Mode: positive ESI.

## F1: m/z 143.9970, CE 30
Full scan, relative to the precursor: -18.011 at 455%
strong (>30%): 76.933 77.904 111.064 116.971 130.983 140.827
Likely inorganic or metal-containing ion. (p = 0.65). tR 691 s.

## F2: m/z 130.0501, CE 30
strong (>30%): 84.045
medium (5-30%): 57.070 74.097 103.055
Ion formula C5H8NO3+; adduct and structure open. (p = 1.00) The spectrum may be mixed. tR 100 s.
Structure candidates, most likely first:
glutamic acid, NC(CCC(=O)O)C(=O)O as [M+H-H2O]+, p=0.30
Pyroglutamic acid, O=C1CCC(C(=O)O)N1 as [M+H]+, p=0.03
none of these, p=0.67
Annotated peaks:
m/z 84.045 C4H6NO+ (loss of CH2O2)

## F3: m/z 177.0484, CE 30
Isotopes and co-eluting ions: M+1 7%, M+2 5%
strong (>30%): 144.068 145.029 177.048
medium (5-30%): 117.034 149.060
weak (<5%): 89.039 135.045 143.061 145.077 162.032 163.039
Ion formula probably C9H9N2S+. This spectrum alone may not be enough to confirm it. (p = 0.84). tR 317 s.
Annotated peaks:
m/z 144.068 C9H8N2+•
m/z 177.048 C9H9N2S+ precursor

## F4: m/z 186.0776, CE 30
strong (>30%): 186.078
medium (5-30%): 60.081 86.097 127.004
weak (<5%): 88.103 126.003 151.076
Neutral losses: C3H9N to 127.004. Small ions: 60.081 C3H10N+. No confident formula. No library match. tR 556 s.

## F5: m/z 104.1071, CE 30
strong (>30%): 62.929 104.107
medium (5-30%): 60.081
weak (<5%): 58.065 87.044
Ion formula C5H14NO+; adduct and structure open. Some main peaks are unassigned, so the spectrum may be mixed. The spectrum may be mixed. tR 44 s.

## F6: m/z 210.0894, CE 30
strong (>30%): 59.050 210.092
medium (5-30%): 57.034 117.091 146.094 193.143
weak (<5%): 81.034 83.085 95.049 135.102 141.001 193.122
Formula candidates: C7H17NO4P+ (74% of fragment height). Under C7H17NO4P+: assigned ions: 81.034 C5H5O+, 59.050 C3H7O+, 57.034 C3H5O+. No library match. The spectrum may be mixed. tR 67 s.

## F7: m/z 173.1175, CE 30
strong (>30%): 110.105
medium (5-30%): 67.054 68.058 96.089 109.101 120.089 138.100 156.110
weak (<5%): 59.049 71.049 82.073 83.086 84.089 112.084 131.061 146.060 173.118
Ion formula probably C9H17O3+. Some main peaks are unassigned, so the spectrum may be mixed. The spectrum may be mixed. tR 67 s.

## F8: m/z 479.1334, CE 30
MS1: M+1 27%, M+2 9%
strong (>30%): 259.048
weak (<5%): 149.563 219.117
Ion formula C22H24KN4O6+; adduct and structure open. Another ion of the same compound would help confirm this. (p = 0.95). tR 89 s.
Annotated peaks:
m/z 259.048 C11H12KN2O3+

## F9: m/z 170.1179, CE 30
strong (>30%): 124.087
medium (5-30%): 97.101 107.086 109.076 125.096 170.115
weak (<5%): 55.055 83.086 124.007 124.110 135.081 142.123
Ion formula probably C9H16NO2+. The spectrum may be mixed. tR 534 s.

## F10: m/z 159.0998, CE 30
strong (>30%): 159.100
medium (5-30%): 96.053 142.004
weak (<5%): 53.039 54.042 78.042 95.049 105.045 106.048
No confident formula. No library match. tR 74 s.

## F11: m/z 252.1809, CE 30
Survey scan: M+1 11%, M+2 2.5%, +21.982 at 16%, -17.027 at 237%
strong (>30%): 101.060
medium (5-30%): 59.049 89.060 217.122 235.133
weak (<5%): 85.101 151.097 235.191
Ion formula probably C11H26NO5+. (p = 0.86). tR 60 s.
Structure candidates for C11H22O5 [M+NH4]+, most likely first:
methyl 4-[3-(2-methoxyethoxy)propoxy]butanoate, COCCOCCCOCCCC(=O)OC, p=0.12
none of these, p=0.88
Annotated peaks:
m/z 59.049 C3H7O+ (loss of C8H19NO4)
m/z 89.060 C4H9O2+ (loss of C7H17NO3)
m/z 101.060 C5H9O2+ (loss of C6H17NO3)

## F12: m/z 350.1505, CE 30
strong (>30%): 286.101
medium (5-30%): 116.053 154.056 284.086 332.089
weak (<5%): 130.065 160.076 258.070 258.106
Ion formula probably C20H20N3O3+. The spectrum may be mixed. tR 84 s.

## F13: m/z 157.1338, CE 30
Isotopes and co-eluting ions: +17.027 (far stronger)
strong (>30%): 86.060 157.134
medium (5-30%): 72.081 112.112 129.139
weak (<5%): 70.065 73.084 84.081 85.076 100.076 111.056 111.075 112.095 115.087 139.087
Ion C8H17N2O+, likely [M+H]+ of C8H16N2O; structure open. (p = 0.84). tR 537 s.
Annotated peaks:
m/z 70.065 C4H8N+ (loss of C4H9NO)
m/z 72.081 C4H10N+ (loss of C4H7NO)
m/z 85.076 C4H9N2+ (loss of C4H8O)
m/z 86.060 C4H8NO+ (loss of C4H9N)
m/z 100.076 C5H10NO+ (loss of C3H7N)
m/z 112.112 C7H14N+ (loss of CH3NO)
m/z 129.139 C7H17N2+ (loss of CO)
m/z 157.134 C8H17N2O+ precursor

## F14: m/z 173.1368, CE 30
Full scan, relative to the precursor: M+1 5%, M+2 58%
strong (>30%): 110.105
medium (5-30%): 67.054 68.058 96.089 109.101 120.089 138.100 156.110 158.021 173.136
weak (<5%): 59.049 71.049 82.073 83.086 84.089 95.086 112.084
Ion formula C9H18NO2+; adduct and structure open. What was isolated is the M+1 isotope of that ion. tR 69 s.

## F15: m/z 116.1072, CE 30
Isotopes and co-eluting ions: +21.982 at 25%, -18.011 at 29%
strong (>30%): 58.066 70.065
Ion formula C6H14NO+; adduct and structure open. (p = 1.00). tR 167 s.
Annotated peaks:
m/z 58.066 C3H8N+ (loss of C3H6O)
m/z 70.065 C4H8N+ (loss of C2H6O)

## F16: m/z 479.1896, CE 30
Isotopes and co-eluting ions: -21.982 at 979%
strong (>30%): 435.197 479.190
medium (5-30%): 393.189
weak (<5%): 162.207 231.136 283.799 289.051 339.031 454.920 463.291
Ion formula C22H32NaO10+; adduct and structure open. Another ion of the same compound would help confirm this. tR 342 s.

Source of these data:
Source: Arabidopsis thaliana
MS platform: Thermo Q Exactive HF hybrid Orbitrap
Material: plant tissue
Method: HILIC amide, positive mode
Dataset: Arabidopsis Nit1 knockout metabolomics
